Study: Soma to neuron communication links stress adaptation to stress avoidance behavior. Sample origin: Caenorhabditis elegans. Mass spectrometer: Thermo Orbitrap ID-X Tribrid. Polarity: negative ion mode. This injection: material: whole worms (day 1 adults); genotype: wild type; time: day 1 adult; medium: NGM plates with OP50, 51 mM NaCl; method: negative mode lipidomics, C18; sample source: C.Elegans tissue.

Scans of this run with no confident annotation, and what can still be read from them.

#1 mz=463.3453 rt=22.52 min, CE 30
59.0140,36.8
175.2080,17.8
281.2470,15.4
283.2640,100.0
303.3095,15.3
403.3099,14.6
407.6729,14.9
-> Tentative formulas, best first: C25H51O5S-, score 0.17; C27H48N2O2P-, score 0.08. The spectrum may be mixed.

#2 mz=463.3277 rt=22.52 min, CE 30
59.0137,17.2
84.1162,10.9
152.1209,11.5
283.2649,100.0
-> Best ion formula, uncertain: C24H47O8-. This ion alone may not settle the call. The spectrum may be mixed.
Annotated peaks: 59.0137 C2H3O2-; 283.2649 C18H35O2-

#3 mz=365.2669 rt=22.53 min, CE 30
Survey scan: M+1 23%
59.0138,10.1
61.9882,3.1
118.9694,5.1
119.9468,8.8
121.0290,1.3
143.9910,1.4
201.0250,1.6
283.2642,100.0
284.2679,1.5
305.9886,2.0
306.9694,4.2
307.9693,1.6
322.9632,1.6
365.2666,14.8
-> Best ion formula, uncertain: C20H38NaO4-. This ion alone may not settle the call.
Annotated peaks: 59.0138 C2H3O2-; 283.2642 C18H35O2- loss of C2H3NaO2; 365.2666 C20H38NaO4- (precursor)

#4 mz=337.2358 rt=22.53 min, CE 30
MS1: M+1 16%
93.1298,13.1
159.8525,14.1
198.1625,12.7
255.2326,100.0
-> Best ion formula, uncertain: C18H34NaO4-. This ion alone may not settle the call.
Annotated peaks: 255.2326 C16H31O2- loss of C2H3NaO2

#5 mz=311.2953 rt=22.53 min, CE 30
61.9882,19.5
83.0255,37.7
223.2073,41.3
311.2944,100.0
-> Best ion formula, uncertain: C20H39O2-. The spectrum may be mixed.

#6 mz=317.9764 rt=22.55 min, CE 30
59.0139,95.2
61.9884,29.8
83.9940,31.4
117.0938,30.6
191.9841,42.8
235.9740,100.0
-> Probably not a sample metabolite as such: salt cluster ion, C6H11NO8PNaK-. A better scan would help confirm this.

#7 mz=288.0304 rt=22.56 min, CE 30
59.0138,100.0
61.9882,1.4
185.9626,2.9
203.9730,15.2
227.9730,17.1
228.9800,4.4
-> Tentative formulas, best first: C7H15NO7PS-, score 0.12. The spectrum may be mixed.

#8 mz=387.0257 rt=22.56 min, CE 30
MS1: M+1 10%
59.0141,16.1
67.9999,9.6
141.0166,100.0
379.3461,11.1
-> Probably not a sample metabolite as such: salt cluster ion, C10H15O10Na4-. A better scan would help confirm this.

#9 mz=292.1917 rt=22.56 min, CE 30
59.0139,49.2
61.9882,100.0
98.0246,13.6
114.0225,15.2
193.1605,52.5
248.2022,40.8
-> Best ion formula, uncertain: C17H26NO3-. This ion alone may not settle the call. The spectrum may be mixed.
Annotated peaks: 59.0139 C2H3O2-; 98.0246 C4H4NO2-; 193.1605 C13H21O- loss of C4H5NO2; 248.2022 C16H26NO- loss of CO2

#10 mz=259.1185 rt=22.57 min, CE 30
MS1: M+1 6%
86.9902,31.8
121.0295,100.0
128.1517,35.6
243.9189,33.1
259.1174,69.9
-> The ion is C12H19O6-. A better scan would help confirm this.

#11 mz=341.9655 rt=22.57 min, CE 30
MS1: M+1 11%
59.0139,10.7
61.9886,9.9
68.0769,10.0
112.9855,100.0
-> Reads as inorganic or metal-containing ion. A better scan would help confirm this.

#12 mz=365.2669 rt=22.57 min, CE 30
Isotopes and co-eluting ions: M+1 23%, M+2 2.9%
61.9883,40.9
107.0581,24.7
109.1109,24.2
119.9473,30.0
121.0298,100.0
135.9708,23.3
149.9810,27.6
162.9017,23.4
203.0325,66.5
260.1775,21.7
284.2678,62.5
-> Best ion formula, uncertain: C20H38NaO4-. This ion alone may not settle the call. Much of the strong signal is not assigned to this ion.

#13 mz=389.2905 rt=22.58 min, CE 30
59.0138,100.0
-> The ion is C21H41O6-. A better scan would help confirm this. The spectrum may be mixed.
Annotated peaks: 59.0138 C2H3O2-

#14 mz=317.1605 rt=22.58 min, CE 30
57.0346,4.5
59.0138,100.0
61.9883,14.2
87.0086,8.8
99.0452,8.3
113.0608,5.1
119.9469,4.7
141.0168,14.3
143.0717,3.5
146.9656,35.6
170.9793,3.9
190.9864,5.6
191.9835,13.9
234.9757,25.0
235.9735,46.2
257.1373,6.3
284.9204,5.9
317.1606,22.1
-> Best ion formula, uncertain: C15H25O7-. A better scan would help confirm this. Much of the strong signal is not assigned to this ion. The spectrum may be mixed.

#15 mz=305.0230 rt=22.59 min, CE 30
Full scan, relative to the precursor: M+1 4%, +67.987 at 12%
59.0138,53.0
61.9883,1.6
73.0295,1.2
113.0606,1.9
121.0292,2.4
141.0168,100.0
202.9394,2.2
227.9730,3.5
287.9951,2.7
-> Probably not a sample metabolite as such: salt cluster ion, C8H12O8Na3-.
